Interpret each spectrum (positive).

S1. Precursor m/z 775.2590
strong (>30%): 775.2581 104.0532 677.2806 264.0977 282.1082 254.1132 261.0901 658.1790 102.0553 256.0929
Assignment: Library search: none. Formula: undetermined. Low-mass fragments fit 102.0553 C4H8NO2+. Collision energy 30.

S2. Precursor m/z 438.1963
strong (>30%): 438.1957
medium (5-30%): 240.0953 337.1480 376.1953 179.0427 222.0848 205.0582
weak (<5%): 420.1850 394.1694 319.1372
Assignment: Best ion formula, uncertain: C17H29N5NaO7+. Collision energy 30.
Peak formulas, by exact mass: m/z 179.0427 C6H8N2NaO3+; m/z 205.0582 C8H10N2NaO3+; m/z 222.0848 C8H13N3NaO3+; m/z 240.0953 C8H15N3NaO4+; m/z 319.1372 C13H20N4NaO4+; m/z 337.1480 C13H22N4NaO5+; m/z 376.1953 C16H27N5NaO4+ loss of CH2O3; m/z 394.1694 C15H25N5NaO6+ loss of C2H4O; m/z 420.1850 C17H27N5NaO6+ loss of H2O; m/z 438.1957 C17H29N5NaO7+ (precursor)

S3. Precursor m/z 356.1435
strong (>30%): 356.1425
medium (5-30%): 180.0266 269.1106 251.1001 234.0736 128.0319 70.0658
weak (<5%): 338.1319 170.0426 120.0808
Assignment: Tentatively Val-Glu-Ser, CC(C)C(N)C(=O)NC(CCC(=O)O)C(=O)NC(CO)C(=O)O or a related isomer (C13H23N3O7, [M+Na]+). Another ion of the same compound would help confirm this. Collision energy 30.
Peak formulas, by exact mass: m/z 70.0658 C4H8N+; m/z 120.0808 C8H10N+; m/z 128.0319 C3H7NNaO3+; m/z 170.0426 C5H9NNaO4+; m/z 180.0266 C6H7NNaO4+; m/z 234.0736 C10H13NNaO4+; m/z 251.1001 C10H16N2NaO4+; m/z 269.1106 C10H18N2NaO5+ loss of C3H5NO2; m/z 338.1319 C13H21N3NaO6+ loss of H2O; m/z 356.1425 C13H23N3NaO7+ (precursor)

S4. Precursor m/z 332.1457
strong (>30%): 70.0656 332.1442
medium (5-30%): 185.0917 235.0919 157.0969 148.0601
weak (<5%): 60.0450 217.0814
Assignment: Tentatively Pro-Ser-Glu, O=C(O)CCC(NC(=O)C(CO)NC(=O)C1CCCN1)C(=O)O or a related isomer (C13H21N3O7, [M+H]+). Collision energy 30.
Structure candidates for C13H21N3O7 [M+H]+, most likely first: Pro-Ser-Glu, O=C(O)CCC(NC(=O)C(CO)NC(=O)C1CCCN1)C(=O)O (0.62); not listed (0.38)
Peak formulas, by exact mass: m/z 70.0656 C4H8N+; m/z 148.0601 C5H10NO4+; m/z 157.0969 C7H13N2O2+; m/z 185.0917 C8H13N2O3+; m/z 235.0919 C8H15N2O6+ loss of C5H7NO; m/z 332.1442 C13H22N3O7+ (precursor)

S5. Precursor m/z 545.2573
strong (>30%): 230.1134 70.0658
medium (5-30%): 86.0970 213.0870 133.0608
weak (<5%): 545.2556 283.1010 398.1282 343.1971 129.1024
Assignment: Best ion formula, uncertain: C22H37N6O10+. Collision energy 30.
Peak formulas, by exact mass: m/z 70.0658 C4H8N+; m/z 86.0970 C5H12N+; m/z 133.0608 C4H9N2O3+; m/z 213.0870 C9H13N2O4+; m/z 230.1134 C9H16N3O4+; m/z 545.2556 C22H37N6O10+ (precursor)

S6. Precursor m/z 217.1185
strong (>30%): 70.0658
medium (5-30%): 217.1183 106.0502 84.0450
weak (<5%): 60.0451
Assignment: Tentatively prolylthreonine, CC(O)C(NC(=O)C1CCCN1)C(=O)O or a related isomer (C9H16N2O4, [M+H]+). Class: Carboxylic acids and derivatives. Collision energy 30.
Structure candidates for C9H16N2O4 [M+H]+, most likely first: prolylthreonine, CC(O)C(NC(=O)C1CCCN1)C(=O)O (0.68); CC(CO)(NC(=O)C1CCCN1)C(=O)O (0.03); not listed (0.29)
Peak formulas, by exact mass: m/z 70.0658 C4H8N+; m/z 84.0450 C4H6NO+; m/z 106.0502 C3H8NO3+; m/z 217.1183 C9H17N2O4+ (precursor)

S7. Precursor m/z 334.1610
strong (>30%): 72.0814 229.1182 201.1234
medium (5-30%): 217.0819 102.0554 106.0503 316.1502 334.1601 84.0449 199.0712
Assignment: Likely Val-Glu-Ser, CC(C)C(N)C(=O)NC(CCC(=O)O)C(=O)NC(CO)C(=O)O or a close isomer (C13H23N3O7, [M+H]+). Collision energy 30.
Structure candidates for C13H23N3O7 [M+H]+, most likely first: Val-Glu-Ser, CC(C)C(N)C(=O)NC(CCC(=O)O)C(=O)NC(CO)C(=O)O (0.74); not listed (0.26)
Peak formulas, by exact mass: m/z 72.0814 C4H10N+; m/z 84.0449 C4H6NO+; m/z 102.0554 C4H8NO2+; m/z 106.0503 C3H8NO3+; m/z 199.0712 C8H11N2O4+; m/z 201.1234 C9H17N2O3+; m/z 217.0819 C8H13N2O5+; m/z 229.1182 C10H17N2O4+; m/z 316.1502 C13H22N3O6+ loss of H2O; m/z 334.1601 C13H24N3O7+ (precursor)

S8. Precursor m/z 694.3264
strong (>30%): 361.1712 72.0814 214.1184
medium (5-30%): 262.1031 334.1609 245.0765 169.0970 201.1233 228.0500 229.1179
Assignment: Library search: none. Formula: undetermined. Low-mass fragments fit 169.0970 C8H13N2O2+. Collision energy 30.

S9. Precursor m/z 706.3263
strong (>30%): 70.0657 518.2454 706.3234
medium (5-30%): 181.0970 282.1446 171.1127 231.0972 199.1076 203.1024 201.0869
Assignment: Best ion formula, uncertain: C28H48N7O14+. Another ion of the same compound would help confirm this. Collision energy 30.
Peak formulas, by exact mass: m/z 70.0657 C4H8N+; m/z 171.1127 C8H15N2O2+; m/z 181.0970 C9H13N2O2+; m/z 199.1076 C9H15N2O3+; m/z 201.0869 C8H13N2O4+; m/z 203.1024 C8H15N2O4+; m/z 231.0972 C9H15N2O5+; m/z 282.1446 C13H20N3O4+; m/z 706.3234 C28H48N7O14+ (precursor)

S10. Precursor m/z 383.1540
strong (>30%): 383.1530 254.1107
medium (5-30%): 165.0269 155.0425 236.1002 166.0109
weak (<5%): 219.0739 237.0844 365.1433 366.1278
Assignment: Best ion formula, uncertain: C14H24N4NaO7+. Collision energy 30.
Peak formulas, by exact mass: m/z 155.0425 C4H8N2NaO3+; m/z 165.0269 C5H6N2NaO3+; m/z 166.0109 C5H5NNaO4+; m/z 219.0739 C9H12N2NaO3+; m/z 236.1002 C9H15N3NaO3+; m/z 237.0844 C9H14N2NaO4+; m/z 254.1107 C9H17N3NaO4+; m/z 365.1433 C14H22N4NaO6+ loss of H2O; m/z 366.1278 C14H21N3NaO7+ loss of NH3; m/z 383.1530 C14H24N4NaO7+ (precursor)

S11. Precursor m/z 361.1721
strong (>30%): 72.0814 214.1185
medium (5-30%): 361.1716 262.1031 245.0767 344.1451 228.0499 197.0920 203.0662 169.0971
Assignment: Tentatively Val-Asn-Glu, CC(C)C(N)C(=O)NC(CC(N)=O)C(=O)NC(CCC(=O)O)C(=O)O or a related isomer (C14H24N4O7, [M+H]+). Collision energy 30.
Structure candidates for C14H24N4O7 [M+H]+, most likely first: Val-Asn-Glu, CC(C)C(N)C(=O)NC(CC(N)=O)C(=O)NC(CCC(=O)O)C(=O)O (0.59); not listed (0.41)
Peak formulas, by exact mass: m/z 72.0814 C4H10N+; m/z 169.0971 C8H13N2O2+; m/z 197.0920 C9H13N2O3+; m/z 203.0662 C7H11N2O5+; m/z 214.1185 C9H16N3O3+; m/z 228.0499 C9H10NO6+; m/z 245.0767 C9H13N2O6+; m/z 262.1031 C9H16N3O6+ loss of C5H9NO; m/z 344.1451 C14H22N3O7+ loss of NH3; m/z 361.1716 C14H25N4O7+ (precursor)

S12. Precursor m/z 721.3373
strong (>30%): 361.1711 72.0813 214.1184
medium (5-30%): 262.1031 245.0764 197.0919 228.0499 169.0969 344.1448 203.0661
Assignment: Likely formula C14H24N4O7 ([2M+H]+, ion C28H49N8O14+). Another ion of the same compound would help confirm this. Collision energy 30.
Peak formulas, by exact mass: m/z 72.0813 C4H10N+; m/z 169.0969 C8H13N2O2+; m/z 197.0919 C9H13N2O3+; m/z 203.0661 C7H11N2O5+; m/z 214.1184 C9H16N3O3+; m/z 228.0499 C9H10NO6+; m/z 245.0764 C9H13N2O6+; m/z 262.1031 C9H16N3O6+; m/z 344.1448 C14H22N3O7+

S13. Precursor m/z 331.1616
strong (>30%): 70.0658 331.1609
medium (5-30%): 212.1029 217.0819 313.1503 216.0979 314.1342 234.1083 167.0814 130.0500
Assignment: Tentatively Pro-Asn-Thr, CC(O)C(NC(=O)C(CC(N)=O)NC(=O)C1CCCN1)C(=O)O or a related isomer (C13H22N4O6, [M+H]+). Collision energy 30.
Structure candidates for C13H22N4O6 [M+H]+, most likely first: Pro-Asn-Thr, CC(O)C(NC(=O)C(CC(N)=O)NC(=O)C1CCCN1)C(=O)O (0.65); not listed (0.35)
Peak formulas, by exact mass: m/z 70.0658 C4H8N+; m/z 130.0500 C5H8NO3+; m/z 167.0814 C8H11N2O2+; m/z 212.1029 C9H14N3O3+; m/z 216.0979 C8H14N3O4+; m/z 217.0819 C8H13N2O5+; m/z 234.1083 C8H16N3O5+ loss of C5H7NO; m/z 313.1503 C13H21N4O5+ loss of H2O; m/z 314.1342 C13H20N3O6+ loss of NH3; m/z 331.1609 C13H23N4O6+ (precursor)

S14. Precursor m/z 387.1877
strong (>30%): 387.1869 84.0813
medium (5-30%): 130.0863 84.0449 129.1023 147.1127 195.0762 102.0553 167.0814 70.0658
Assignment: Likely formula C16H28N4O8 ([M+H-H2O]+, ion C16H27N4O7+). Collision energy 30.
Structure candidates, most likely first: NCCCCC(NC(=O)C1CCC(=O)N1)C(=O)NC(CCC(=O)O)C(=O)O as [M+H]+ (in silico) (0.07); PyroGlu-Glu-Lys, NCCCCC(NC(=O)C(CCC(=O)O)NC(=O)C1CCC(=O)N1)C(=O)O as [M+H]+ (0.04); Glu-Lys-Glu, NCCCCC(NC(=O)C(N)CCC(=O)O)C(=O)NC(CCC(=O)O)C(=O)O as [M+H-H2O]+ (0.03); not listed (0.86)
Peak formulas, by exact mass: m/z 70.0658 C4H8N+; m/z 84.0449 C4H6NO+; m/z 84.0813 C5H10N+; m/z 102.0553 C4H8NO2+; m/z 129.1023 C6H13N2O+; m/z 130.0863 C6H12NO2+; m/z 147.1127 C6H15N2O2+; m/z 167.0814 C8H11N2O2+; m/z 195.0762 C9H11N2O3+; m/z 387.1869 C16H27N4O7+ (precursor)

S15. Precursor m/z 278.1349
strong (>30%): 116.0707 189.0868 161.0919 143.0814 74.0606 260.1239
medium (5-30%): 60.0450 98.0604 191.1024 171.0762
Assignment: Tentatively Ser-Thr-Ala, CC(NC(=O)C(NC(=O)C(N)CO)C(C)O)C(=O)O or a related isomer (C10H19N3O6, [M+H]+). Class: Carboxylic acids and derivatives. Collision energy 30.
Structure candidates for C10H19N3O6 [M+H]+, most likely first: Ser-Thr-Ala, CC(NC(=O)C(NC(=O)C(N)CO)C(C)O)C(=O)O (0.65); not listed (0.35)
Peak formulas, by exact mass: m/z 60.0450 C2H6NO+; m/z 74.0606 C3H8NO+; m/z 98.0604 C5H8NO+; m/z 116.0707 C5H10NO2+; m/z 143.0814 C6H11N2O2+; m/z 161.0919 C6H13N2O3+; m/z 171.0762 C7H11N2O3+; m/z 189.0868 C7H13N2O4+ loss of C3H7NO2; m/z 191.1024 C7H15N2O4+ loss of C3H5NO2; m/z 260.1239 C10H18N3O5+ loss of H2O

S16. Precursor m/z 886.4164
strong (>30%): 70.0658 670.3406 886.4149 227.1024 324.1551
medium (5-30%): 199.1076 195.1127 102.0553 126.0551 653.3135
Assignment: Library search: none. Formula: undetermined. Low-mass fragments fit 126.0551 C6H8NO2+, 102.0553 C4H8NO2+. Collision energy 30.

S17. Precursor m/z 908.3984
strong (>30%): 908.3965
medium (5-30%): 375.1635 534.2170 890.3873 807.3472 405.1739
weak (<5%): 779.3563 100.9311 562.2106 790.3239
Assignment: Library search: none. Formula: undetermined. Losses from the precursor: H2O to 890.3873, C5H7NO3 to 779.3563. Collision energy 30.

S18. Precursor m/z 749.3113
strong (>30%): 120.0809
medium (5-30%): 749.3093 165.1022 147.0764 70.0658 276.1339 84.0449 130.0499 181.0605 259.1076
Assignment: Likely formula C32H44N8O13 ([M+H]+, ion C32H45N8O13+). Collision energy 30.
Structure candidates, most likely first: C=C(NC(=O)C(CCC(N)=O)NC(=O)C(N)Cc1ccccc1)C(=O)NC(CCC(=O)O)C(=O)NC(CCC(=O)O)C(=O)NC(CCC(N)=O)C(=O)O as [M+H]+ (in silico) (0.16); NC(=O)CCC(NC(=O)C(CCC(=O)O)NC(=O)C(CCC(=O)O)NC(=O)C(CO)NC(=O)C(CCC(N)=O)NC(=O)C(N)Cc1ccccc1)C(=O)O as [M+H-H2O]+ (0.10); not listed (0.74)
Peak formulas, by exact mass: m/z 70.0658 C4H8N+; m/z 84.0449 C4H6NO+; m/z 120.0809 C8H10N+; m/z 130.0499 C5H8NO3+; m/z 147.0764 C5H11N2O3+; m/z 165.1022 C9H13N2O+; m/z 181.0605 C8H9N2O3+; m/z 259.1076 C14H15N2O3+; m/z 276.1339 C14H18N3O3+; m/z 749.3093 C32H45N8O13+ (precursor)

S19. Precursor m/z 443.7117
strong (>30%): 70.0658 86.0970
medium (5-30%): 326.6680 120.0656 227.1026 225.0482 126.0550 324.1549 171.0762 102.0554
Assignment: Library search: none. Formula: undetermined. Low-mass fragments fit 171.0762 C7H11N2O3+, 126.0550 C6H8NO2+, 120.0656 C4H10NO3+, 102.0554 C4H8NO2+. Collision energy 30.

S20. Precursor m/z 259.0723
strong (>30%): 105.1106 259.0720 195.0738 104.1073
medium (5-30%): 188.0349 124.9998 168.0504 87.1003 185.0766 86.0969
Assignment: Likely formula C8H16N2O4S ([M+Na]+, ion C8H16N2NaO4S+). Class: Carboxylic acids and derivatives. Another ion of the same compound would help confirm this. Collision energy 30.
Peak formulas, by exact mass: m/z 86.0969 C5H12N+; m/z 104.1073 C5H14NO+; m/z 188.0349 C5H11NNaO3S+ loss of C3H5NO; m/z 195.0738 C7H12N2NaO3+ loss of CH4OS; m/z 259.0720 C8H16N2NaO4S+ (precursor)

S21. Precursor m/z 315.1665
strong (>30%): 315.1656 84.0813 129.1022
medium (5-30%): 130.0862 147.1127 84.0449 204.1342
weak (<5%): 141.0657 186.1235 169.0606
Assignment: Likely formula C13H22N4O5 ([M+H]+, ion C13H23N4O5+). Collision energy 30.
Structure candidates for C13H22N4O5 [M+H]+, most likely first: PyroGlu-Gly-Lys, NCCCCC(NC(=O)CNC(=O)C1CCC(=O)N1)C(=O)O (0.30); not listed (0.70)
Peak formulas, by exact mass: m/z 84.0449 C4H6NO+; m/z 84.0813 C5H10N+; m/z 129.1022 C6H13N2O+; m/z 130.0862 C6H12NO2+; m/z 141.0657 C6H9N2O2+; m/z 147.1127 C6H15N2O2+; m/z 169.0606 C7H9N2O3+; m/z 186.1235 C8H16N3O2+; m/z 204.1342 C8H18N3O3+; m/z 315.1656 C13H23N4O5+ (precursor)

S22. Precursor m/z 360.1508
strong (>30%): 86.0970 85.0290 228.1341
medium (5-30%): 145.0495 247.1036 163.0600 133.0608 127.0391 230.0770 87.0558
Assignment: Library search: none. Candidate ion formulas, none certain: C15H27N3O3PS+ (score 0.09, explains 75%). Low-mass fragments fit 163.0600 C6H11O5+, 145.0495 C6H9O4+, 127.0391 C6H7O3+, 87.0558 C3H7N2O+, 86.0970 C5H12N+, 85.0290 C4H5O2+. Collision energy 30.

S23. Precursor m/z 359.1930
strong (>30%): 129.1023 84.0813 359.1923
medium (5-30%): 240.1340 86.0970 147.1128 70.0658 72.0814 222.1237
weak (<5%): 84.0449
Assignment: Tentatively Glu-Lys-Thr, CC(O)C(NC(=O)C(CCCCN)NC(=O)C(N)CCC(=O)O)C(=O)O or a related isomer (C15H28N4O7, [M+H-H2O]+). Collision energy 30.
Structure candidates, most likely first: Glu-Lys-Thr, CC(O)C(NC(=O)C(CCCCN)NC(=O)C(N)CCC(=O)O)C(=O)O as [M+H-H2O]+ (0.28); CC(O)C(NC(=O)C(CCCCN)NC(=O)C1CCC(=O)N1)C(=O)O as [M+H]+ (in silico) (0.03); not listed (0.69)
Peak formulas, by exact mass: m/z 70.0658 C4H8N+; m/z 72.0814 C4H10N+; m/z 84.0449 C4H6NO+; m/z 84.0813 C5H10N+; m/z 86.0970 C5H12N+; m/z 129.1023 C6H13N2O+; m/z 147.1128 C6H15N2O2+; m/z 222.1237 C11H16N3O2+; m/z 240.1340 C11H18N3O3+; m/z 359.1923 C15H27N4O6+ (precursor)

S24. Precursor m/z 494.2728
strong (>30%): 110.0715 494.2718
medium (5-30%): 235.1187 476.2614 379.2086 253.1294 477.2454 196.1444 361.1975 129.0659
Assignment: Likely formula C22H35N7O6 ([M+H]+, ion C22H36N7O6+). Collision energy 30.
Peak formulas, by exact mass: m/z 110.0715 C5H8N3+; m/z 129.0659 C5H9N2O2+; m/z 196.1444 C10H18N3O+; m/z 253.1294 C11H17N4O3+; m/z 361.1975 C17H25N6O3+; m/z 379.2086 C17H27N6O4+; m/z 476.2614 C22H34N7O5+ loss of H2O; m/z 477.2454 C22H33N6O6+ loss of NH3; m/z 494.2718 C22H36N7O6+ (precursor)

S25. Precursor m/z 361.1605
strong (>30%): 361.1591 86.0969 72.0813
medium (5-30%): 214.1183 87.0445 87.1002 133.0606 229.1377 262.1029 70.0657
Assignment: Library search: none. Formula: undetermined. Low-mass fragments fit 87.0445 C4H7O2+, 86.0969 C5H12N+. Collision energy 30.

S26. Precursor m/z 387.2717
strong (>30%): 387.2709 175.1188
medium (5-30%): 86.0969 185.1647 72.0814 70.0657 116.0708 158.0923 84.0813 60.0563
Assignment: Tentatively VIR, CCC(C)C(NC(=O)C(N)C(C)C)C(=O)NC(CCCN=C(N)N)C(=O)O or a related isomer (C17H34N6O4, [M+H]+). Class: Polypeptides. Collision energy 30.
Structure candidates for C17H34N6O4 [M+H]+, most likely first: VIR, CCC(C)C(NC(=O)C(N)C(C)C)C(=O)NC(CCCN=C(N)N)C(=O)O (0.18); valylleucylarginine, CC(C)CC(NC(=O)C(N)C(C)C)C(=O)NC(CCCN=C(N)N)C(=O)O (0.10); not listed (0.72)
Peak formulas, by exact mass: m/z 70.0657 C4H8N+; m/z 72.0814 C4H10N+; m/z 84.0813 C5H10N+; m/z 86.0969 C5H12N+; m/z 116.0708 C5H10NO2+; m/z 158.0923 C6H12N3O2+; m/z 175.1188 C6H15N4O2+; m/z 185.1647 C10H21N2O+; m/z 387.2709 C17H35N6O4+ (precursor)

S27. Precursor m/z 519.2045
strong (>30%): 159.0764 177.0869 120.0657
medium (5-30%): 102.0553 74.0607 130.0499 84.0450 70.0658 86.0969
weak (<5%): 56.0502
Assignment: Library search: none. Formula: undetermined. Low-mass fragments fit 159.0764 C6H11N2O3+, 130.0499 C5H8NO3+, 120.0657 C4H10NO3+, 102.0553 C4H8NO2+, 86.0969 C5H12N+. Collision energy 30.

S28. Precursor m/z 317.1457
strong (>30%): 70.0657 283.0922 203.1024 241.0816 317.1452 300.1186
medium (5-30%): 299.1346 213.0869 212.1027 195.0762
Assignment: Tentatively Asn-Pro-Ser, NC(=O)CC(N)C(=O)N1CCCC1C(=O)NC(CO)C(=O)O or a related isomer (C12H20N4O6, [M+H]+). Collision energy 30.
Structure candidates for C12H20N4O6 [M+H]+, most likely first: Asn-Pro-Ser, NC(=O)CC(N)C(=O)N1CCCC1C(=O)NC(CO)C(=O)O (0.65); not listed (0.35)
Peak formulas, by exact mass: m/z 70.0657 C4H8N+; m/z 195.0762 C9H11N2O3+; m/z 203.1024 C8H15N2O4+; m/z 212.1027 C9H14N3O3+; m/z 213.0869 C9H13N2O4+; m/z 241.0816 C10H13N2O5+ loss of C2H8N2O; m/z 299.1346 C12H19N4O5+ loss of H2O; m/z 300.1186 C12H18N3O6+ loss of NH3; m/z 317.1452 C12H21N4O6+ (precursor)

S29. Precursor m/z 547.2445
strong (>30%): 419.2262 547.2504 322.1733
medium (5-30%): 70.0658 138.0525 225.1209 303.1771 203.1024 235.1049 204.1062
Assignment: Likely formula C22H35N5O11 ([M+H]+, ion C22H36N5O11+). Class: Polypeptides. The selected precursor is its M+1 isotope peak. Collision energy 30.

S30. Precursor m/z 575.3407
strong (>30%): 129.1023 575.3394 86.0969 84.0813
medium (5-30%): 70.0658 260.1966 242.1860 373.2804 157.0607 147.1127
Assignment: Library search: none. Candidate ion formulas, none certain: C25H47N6O9+ (score 0.25, explains 90%). Low-mass fragments fit 157.0607 C6H9N2O3+, 147.1127 C6H15N2O2+, 129.1023 C6H13N2O+, 86.0969 C5H12N+, 84.0813 C5H10N+. Collision energy 30.
